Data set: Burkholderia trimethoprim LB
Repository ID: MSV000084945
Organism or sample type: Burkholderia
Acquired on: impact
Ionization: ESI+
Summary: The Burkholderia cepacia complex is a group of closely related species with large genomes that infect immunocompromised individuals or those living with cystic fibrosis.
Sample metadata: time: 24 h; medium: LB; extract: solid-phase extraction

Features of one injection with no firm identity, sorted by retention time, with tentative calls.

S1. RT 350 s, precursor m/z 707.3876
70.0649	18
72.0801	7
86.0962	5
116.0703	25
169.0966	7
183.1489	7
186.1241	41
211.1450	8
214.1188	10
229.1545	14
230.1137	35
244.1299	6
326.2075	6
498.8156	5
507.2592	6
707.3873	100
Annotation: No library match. Formula: undetermined. Small ions: 116.0703 C5H10NO2+, 86.0962 C5H12N+, 72.0801 C4H10N+, 70.0649 C4H8N+. Possible markers: 70.0649 (proline immonium).

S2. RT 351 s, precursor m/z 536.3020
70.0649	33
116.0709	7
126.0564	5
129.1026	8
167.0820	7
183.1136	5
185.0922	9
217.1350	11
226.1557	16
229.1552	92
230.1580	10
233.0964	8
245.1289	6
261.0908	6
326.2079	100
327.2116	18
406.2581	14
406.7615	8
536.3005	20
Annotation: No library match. Formula: undetermined. Small ions: 129.1026 C6H13N2O+, 116.0709 C5H10NO2+, 70.0649 C4H8N+. Possible markers: 70.0649 (proline immonium).

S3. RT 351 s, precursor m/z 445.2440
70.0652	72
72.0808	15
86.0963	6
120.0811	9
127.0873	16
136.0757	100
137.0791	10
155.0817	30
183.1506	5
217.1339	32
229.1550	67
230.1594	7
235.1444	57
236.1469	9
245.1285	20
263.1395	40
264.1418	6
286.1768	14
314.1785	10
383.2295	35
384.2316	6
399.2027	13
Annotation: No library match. Ranked ion formulas (unconfirmed): C23H33N4O5+ (95% of fragment height). Neutral losses: C2H6O to 399.2027. Small ions: 136.0757 C8H10NO+, 127.0873 C6H11N2O+, 120.0811 C8H10N+, 86.0963 C5H12N+, 72.0808 C4H10N+, 70.0652 C4H8N+. Possible markers: 136.0757 (tyrosine immonium), 70.0652 (proline immonium).

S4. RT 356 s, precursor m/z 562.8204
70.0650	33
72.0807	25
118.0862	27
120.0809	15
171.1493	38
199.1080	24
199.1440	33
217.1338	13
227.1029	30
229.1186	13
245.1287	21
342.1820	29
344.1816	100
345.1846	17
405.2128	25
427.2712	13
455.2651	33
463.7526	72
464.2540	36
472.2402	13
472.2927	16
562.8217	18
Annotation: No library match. Formula: undetermined. Small ions: 171.1493 C9H19N2O+, 120.0809 C8H10N+, 118.0862 C5H12NO2+, 72.0807 C4H10N+, 70.0650 C4H8N+. Possible markers: 120.0809 (phenylalanine immonium), 70.0650 (proline immonium).

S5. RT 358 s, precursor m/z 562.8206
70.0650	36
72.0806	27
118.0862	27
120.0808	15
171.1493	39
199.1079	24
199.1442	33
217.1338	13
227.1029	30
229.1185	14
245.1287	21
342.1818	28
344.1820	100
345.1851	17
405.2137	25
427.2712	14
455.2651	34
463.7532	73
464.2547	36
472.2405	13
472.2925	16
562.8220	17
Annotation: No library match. Formula: undetermined. Small ions: 171.1493 C9H19N2O+, 120.0808 C8H10N+, 118.0862 C5H12NO2+, 72.0806 C4H10N+, 70.0650 C4H8N+. Possible markers: 120.0808 (phenylalanine immonium), 70.0650 (proline immonium).

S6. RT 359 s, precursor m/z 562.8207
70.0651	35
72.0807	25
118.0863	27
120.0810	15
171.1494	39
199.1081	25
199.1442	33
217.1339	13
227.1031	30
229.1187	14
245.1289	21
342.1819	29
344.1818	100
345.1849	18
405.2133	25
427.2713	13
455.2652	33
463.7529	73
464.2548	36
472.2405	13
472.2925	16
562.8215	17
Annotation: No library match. Formula: undetermined. Small ions: 171.1494 C9H19N2O+, 120.0810 C8H10N+, 118.0863 C5H12NO2+, 72.0807 C4H10N+, 70.0651 C4H8N+. Possible markers: 120.0810 (phenylalanine immonium), 70.0651 (proline immonium).

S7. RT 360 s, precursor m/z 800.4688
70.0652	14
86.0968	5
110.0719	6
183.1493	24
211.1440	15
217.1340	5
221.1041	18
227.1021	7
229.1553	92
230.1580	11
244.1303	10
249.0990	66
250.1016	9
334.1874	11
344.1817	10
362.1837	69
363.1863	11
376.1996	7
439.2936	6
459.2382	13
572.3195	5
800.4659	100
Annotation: Best ion formula, uncertain: C40H63N8O9+. The selected precursor is its M+1 isotope peak. (p = 0.50)

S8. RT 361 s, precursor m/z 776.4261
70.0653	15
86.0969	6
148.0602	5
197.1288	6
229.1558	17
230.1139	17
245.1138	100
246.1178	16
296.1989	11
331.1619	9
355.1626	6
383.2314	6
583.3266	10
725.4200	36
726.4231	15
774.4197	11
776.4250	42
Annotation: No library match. Formula: undetermined. Small ions: 86.0969 C5H12N+, 70.0653 C4H8N+.

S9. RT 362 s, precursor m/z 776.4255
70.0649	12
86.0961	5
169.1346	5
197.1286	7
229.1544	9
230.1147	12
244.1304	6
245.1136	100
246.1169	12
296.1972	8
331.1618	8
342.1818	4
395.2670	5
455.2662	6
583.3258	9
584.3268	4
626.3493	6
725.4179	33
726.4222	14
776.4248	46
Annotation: Best ion formula, uncertain: C39H59N7NaO8+. This ion alone may not settle the call. (p = 0.51).
Peaks: 70.0649 = C4H8N+; 86.0961 = C5H12N+; 776.4248 = C39H59N7NaO8+ (precursor)

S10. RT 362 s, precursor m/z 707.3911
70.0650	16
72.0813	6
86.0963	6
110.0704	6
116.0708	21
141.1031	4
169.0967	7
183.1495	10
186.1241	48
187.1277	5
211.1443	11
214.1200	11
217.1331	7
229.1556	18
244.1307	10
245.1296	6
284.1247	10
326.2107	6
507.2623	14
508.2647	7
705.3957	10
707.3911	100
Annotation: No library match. Formula: undetermined. Small ions: 116.0708 C5H10NO2+, 110.0704 C5H8N3+, 86.0963 C5H12N+, 72.0813 C4H10N+, 70.0650 C4H8N+. Possible markers: 70.0650 (proline immonium).

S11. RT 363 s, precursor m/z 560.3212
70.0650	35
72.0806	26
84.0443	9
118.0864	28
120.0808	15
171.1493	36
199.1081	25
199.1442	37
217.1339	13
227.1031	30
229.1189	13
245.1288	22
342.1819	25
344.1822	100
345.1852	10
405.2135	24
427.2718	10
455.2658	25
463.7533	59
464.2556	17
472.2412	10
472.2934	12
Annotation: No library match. Formula: undetermined. Small ions: 171.1493 C9H19N2O+, 120.0808 C8H10N+, 118.0864 C5H12NO2+, 84.0443 C4H6NO+, 72.0806 C4H10N+, 70.0650 C4H8N+. Possible markers: 70.0650 (proline immonium).

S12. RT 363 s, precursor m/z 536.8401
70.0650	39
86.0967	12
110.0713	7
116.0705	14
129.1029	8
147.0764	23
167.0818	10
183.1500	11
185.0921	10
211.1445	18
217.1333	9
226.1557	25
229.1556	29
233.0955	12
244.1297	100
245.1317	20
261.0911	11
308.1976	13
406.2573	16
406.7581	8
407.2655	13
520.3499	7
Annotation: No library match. Formula: undetermined. Small ions: 129.1029 C6H13N2O+, 116.0705 C5H10NO2+, 86.0967 C5H12N+, 70.0650 C4H8N+. Possible markers: 70.0650 (proline immonium).

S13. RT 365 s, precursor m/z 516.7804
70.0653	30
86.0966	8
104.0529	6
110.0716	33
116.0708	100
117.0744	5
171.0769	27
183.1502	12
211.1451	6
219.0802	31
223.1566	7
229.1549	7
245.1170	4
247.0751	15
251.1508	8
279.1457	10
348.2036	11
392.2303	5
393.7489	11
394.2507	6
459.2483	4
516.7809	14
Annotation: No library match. Formula: undetermined. Small ions: 116.0708 C5H10NO2+, 86.0966 C5H12N+, 70.0653 C4H8N+. Possible markers: 70.0653 (proline immonium).

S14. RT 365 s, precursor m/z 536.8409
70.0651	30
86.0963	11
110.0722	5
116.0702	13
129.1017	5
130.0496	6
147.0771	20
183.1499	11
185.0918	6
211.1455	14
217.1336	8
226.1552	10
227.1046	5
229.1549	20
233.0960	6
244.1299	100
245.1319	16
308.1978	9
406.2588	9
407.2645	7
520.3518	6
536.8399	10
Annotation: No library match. Formula: undetermined. Small ions: 130.0496 C5H8NO3+, 116.0702 C5H10NO2+, 86.0963 C5H12N+, 70.0651 C4H8N+. Possible markers: 70.0651 (proline immonium).

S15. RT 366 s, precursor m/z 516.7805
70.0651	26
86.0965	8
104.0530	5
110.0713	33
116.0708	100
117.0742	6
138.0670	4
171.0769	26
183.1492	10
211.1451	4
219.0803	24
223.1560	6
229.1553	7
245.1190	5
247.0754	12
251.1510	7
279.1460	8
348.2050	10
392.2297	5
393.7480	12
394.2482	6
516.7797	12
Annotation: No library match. Formula: undetermined. Small ions: 116.0708 C5H10NO2+, 86.0965 C5H12N+, 70.0651 C4H8N+. Possible markers: 70.0651 (proline immonium).

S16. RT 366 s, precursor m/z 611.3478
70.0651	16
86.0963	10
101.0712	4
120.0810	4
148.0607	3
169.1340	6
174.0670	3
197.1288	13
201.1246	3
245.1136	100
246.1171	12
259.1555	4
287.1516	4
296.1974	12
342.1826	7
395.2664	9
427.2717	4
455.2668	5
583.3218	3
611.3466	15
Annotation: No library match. Formula: undetermined. Small ions: 169.1340 C9H17N2O+, 86.0963 C5H12N+, 70.0651 C4H8N+. Possible markers: 70.0651 (proline immonium).

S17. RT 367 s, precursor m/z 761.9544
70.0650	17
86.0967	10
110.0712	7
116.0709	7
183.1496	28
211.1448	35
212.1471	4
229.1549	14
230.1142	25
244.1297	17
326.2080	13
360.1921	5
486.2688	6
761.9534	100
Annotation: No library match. Formula: undetermined. Small ions: 116.0709 C5H10NO2+, 86.0967 C5H12N+, 70.0650 C4H8N+. Possible markers: 86.0967 (leucine or isoleucine immonium), 70.0650 (proline immonium).

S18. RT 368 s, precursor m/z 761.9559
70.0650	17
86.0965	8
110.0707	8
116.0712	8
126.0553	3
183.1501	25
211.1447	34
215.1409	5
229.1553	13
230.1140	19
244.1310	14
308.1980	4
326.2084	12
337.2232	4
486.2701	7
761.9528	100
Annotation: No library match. Formula: undetermined. Small ions: 126.0553 C6H8NO2+, 116.0712 C5H10NO2+, 110.0707 C5H8N3+, 86.0965 C5H12N+, 70.0650 C4H8N+. Possible markers: 110.0707 (histidine immonium), 86.0965 (leucine or isoleucine immonium), 70.0650 (proline immonium).

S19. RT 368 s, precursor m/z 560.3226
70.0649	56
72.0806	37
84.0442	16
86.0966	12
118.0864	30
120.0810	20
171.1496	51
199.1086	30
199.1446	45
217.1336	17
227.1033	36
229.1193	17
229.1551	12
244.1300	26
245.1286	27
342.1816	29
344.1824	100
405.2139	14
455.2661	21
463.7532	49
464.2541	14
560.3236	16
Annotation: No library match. Formula: undetermined. Small ions: 171.1496 C9H19N2O+, 120.0810 C8H10N+, 118.0864 C5H12NO2+, 86.0966 C5H12N+, 84.0442 C4H6NO+, 72.0806 C4H10N+, 70.0649 C4H8N+. Possible markers: 120.0810 (phenylalanine immonium), 84.0442 (glutamate or glutamine fragment), 70.0649 (proline immonium).

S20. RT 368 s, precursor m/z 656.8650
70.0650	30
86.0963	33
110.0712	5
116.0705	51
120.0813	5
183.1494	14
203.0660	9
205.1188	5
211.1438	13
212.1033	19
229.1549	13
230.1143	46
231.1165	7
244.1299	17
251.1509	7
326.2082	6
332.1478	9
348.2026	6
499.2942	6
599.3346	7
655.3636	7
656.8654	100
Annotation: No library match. Formula: undetermined. Small ions: 120.0813 C8H10N+, 116.0705 C5H10NO2+, 86.0963 C5H12N+, 70.0650 C4H8N+. Possible markers: 86.0963 (leucine or isoleucine immonium), 70.0650 (proline immonium).

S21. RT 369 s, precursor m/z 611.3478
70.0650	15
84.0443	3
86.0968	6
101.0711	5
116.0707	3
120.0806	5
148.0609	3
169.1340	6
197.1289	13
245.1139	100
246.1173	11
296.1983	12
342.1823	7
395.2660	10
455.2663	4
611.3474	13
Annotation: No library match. Formula: undetermined. Small ions: 169.1340 C9H17N2O+, 86.0968 C5H12N+, 70.0650 C4H8N+.

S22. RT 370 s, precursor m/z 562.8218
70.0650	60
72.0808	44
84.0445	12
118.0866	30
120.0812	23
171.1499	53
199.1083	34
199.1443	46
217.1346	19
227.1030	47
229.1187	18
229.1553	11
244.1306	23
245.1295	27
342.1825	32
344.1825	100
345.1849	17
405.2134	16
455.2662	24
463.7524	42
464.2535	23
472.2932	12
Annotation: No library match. Formula: undetermined. Small ions: 171.1499 C9H19N2O+, 120.0812 C8H10N+, 118.0866 C5H12NO2+, 84.0445 C4H6NO+, 72.0808 C4H10N+, 70.0650 C4H8N+. Possible markers: 120.0812 (phenylalanine immonium), 70.0650 (proline immonium).
